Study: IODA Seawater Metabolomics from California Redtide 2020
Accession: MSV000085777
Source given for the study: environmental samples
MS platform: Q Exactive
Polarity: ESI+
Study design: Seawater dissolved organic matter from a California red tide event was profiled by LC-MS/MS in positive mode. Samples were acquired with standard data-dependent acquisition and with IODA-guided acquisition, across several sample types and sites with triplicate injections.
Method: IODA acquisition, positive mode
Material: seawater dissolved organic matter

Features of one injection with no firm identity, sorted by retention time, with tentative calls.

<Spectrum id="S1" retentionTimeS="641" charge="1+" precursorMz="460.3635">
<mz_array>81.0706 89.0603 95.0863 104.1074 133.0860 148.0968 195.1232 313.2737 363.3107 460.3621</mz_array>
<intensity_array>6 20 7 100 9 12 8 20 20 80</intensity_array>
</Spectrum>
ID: Candidate ion formulas, none certain: C25H50NO6+ (95% of fragment height). Under C25H50NO6+: main product ions: 363.3107 C20H43O5+, 313.2737 C19H37O3+, 195.1232 C8H19O5+, 95.0863 C7H11+, 81.0706 C6H9+.

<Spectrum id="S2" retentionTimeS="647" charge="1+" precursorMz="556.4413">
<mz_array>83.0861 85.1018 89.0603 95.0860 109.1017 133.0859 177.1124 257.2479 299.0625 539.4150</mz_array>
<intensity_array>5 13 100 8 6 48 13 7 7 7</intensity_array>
<ion>"C6H11+" "C6H13+" "C4H9O2+" "C7H11+" "C8H13+" "C6H13O3+" "C8H17O4+" "C16H33O2+" "" "C28H59O9+ loss of NH3"</ion>
</Spectrum>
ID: Tentatively Octaethylene glycol monododecyl ether, CCCCCCCCCCCCOCCOCCOCCOCCOCCOCCOCCOCCO or a related isomer (C28H58O9, [M+NH4]+). Likely class: Organooxygen compounds. (p = 0.54).
Possible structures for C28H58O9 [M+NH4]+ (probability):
  Octaethylene glycol monododecyl ether, CCCCCCCCCCCCOCCOCCOCCOCCOCCOCCOCCOCCO, p=0.54
  not listed, p=0.46

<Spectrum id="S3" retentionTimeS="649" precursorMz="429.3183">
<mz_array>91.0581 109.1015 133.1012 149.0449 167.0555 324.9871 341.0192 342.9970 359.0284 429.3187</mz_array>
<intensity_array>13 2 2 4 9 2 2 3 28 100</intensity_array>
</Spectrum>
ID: Reads as siloxane background ion. (p = 0.95)

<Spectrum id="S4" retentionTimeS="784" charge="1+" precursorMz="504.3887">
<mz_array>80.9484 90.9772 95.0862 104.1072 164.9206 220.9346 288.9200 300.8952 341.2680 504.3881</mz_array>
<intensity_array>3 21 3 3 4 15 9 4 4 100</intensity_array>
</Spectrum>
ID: By mass alone: 104.1072 C5H14NO+, 95.0862 C7H11+. Commonly read as 104.1072 (choline), though other structures fit.

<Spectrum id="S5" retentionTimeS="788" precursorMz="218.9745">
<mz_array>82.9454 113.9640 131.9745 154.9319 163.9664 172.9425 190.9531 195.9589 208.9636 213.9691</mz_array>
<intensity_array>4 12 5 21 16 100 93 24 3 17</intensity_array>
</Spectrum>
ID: Reads as inorganic or metal-containing ion. (p = 0.80)
